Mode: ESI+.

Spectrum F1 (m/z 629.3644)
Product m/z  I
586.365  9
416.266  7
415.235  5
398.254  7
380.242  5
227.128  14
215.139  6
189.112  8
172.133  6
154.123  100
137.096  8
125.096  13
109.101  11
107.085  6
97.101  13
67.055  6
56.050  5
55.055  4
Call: Fragments: 227.128 C12H19O4+, 154.123 C9H16NO+, 125.096 C8H13O+, 97.101 C7H13+. Likely formula C31H52N2O11 ([M+H]+, ion C31H53N2O11+). (p = 0.80). RT 4.3 min.

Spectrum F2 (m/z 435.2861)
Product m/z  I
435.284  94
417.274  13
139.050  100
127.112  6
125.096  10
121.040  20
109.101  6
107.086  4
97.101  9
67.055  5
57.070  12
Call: Main product ions: 417.274 C24H37N2O4+, 139.050 C6H7N2O2+, 121.040 C6H5N2O+. Likely formula C24H38N2O5 ([M+H]+, ion C24H39N2O5+). (p = 0.89). RT 4.4 min.

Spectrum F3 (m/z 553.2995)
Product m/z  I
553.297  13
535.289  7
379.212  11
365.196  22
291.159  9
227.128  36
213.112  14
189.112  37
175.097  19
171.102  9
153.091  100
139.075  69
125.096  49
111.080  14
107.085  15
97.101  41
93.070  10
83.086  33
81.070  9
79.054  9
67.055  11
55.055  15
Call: Best ion formula, uncertain: C29H45O10+. This ion alone may not settle the call. (p = 0.58). RT 4.6 min.

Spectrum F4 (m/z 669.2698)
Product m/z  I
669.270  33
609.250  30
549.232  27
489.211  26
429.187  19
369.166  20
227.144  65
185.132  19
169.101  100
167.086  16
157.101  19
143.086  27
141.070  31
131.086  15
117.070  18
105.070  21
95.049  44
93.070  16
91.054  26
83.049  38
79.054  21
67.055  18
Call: Losses from the precursor: C2H4O2 to 609.250. Likely formula C30H46O15 ([M+Na]+, ion C30H46NaO15+). This ion alone may not settle the call. (p = 0.72). RT 4.3 min.

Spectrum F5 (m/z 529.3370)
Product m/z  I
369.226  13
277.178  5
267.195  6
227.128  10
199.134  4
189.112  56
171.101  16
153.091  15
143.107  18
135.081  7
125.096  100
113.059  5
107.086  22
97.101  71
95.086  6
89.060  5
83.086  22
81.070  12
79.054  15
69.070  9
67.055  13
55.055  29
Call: Best ion formula, uncertain: C28H49O9+. This ion alone may not settle the call. (p = 0.72). RT 4.6 min.

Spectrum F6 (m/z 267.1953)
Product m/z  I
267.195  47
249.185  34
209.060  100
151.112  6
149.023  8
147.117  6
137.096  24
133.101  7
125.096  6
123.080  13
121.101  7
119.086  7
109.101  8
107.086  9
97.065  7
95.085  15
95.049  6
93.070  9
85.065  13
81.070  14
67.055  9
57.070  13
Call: Losses from the precursor: H2O to 249.185. Likely formula C16H26O3 ([M+H]+, ion C16H27O3+). (p = 0.71). RT 4.5 min.
Candidates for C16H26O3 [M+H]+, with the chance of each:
- 5-Butyl-2-furanoctanoic acid, CCCCc1ccc(CCCCCCCC(=O)O)o1: 13%
- not listed: 87%

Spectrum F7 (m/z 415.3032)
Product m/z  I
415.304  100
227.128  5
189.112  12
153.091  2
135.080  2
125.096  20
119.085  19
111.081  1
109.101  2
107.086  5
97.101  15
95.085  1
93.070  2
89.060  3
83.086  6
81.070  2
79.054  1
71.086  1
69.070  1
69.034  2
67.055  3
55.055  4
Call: Small ions: 125.096 C8H13O+, 119.085 C9H11+, 107.086 C8H11+, 97.101 C7H13+, 83.086 C6H11+. RT 4.5 min.

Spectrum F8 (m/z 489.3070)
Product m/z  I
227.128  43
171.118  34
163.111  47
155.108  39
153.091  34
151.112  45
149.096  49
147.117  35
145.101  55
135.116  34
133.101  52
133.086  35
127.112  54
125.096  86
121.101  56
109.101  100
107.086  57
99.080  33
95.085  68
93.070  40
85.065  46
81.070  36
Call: Small ions: 125.096 C8H13O+, 121.101 C9H13+, 109.101 C8H13+, 107.086 C8H11+, 95.085 C7H11+. Formula candidates: C26H41N4O5+ (96% of fragment height); C25H45O9+ (91% of fragment height). RT 4.4 min.

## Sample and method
Organism or sample type: Homo sapiens
MS platform: Q Exactive
Preparation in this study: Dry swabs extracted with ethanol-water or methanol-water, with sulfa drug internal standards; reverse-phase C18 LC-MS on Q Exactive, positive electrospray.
This injection: method: C18 reverse phase, positive ESI, Q Exactive; time: day 1; treatment: bacteriophage therapy with antibiotics; material: skin swab; extract: ethanol-water (1:1); clinical group: Staphylococcus aureus device infection
Dataset: Bacteriophage
Keywords: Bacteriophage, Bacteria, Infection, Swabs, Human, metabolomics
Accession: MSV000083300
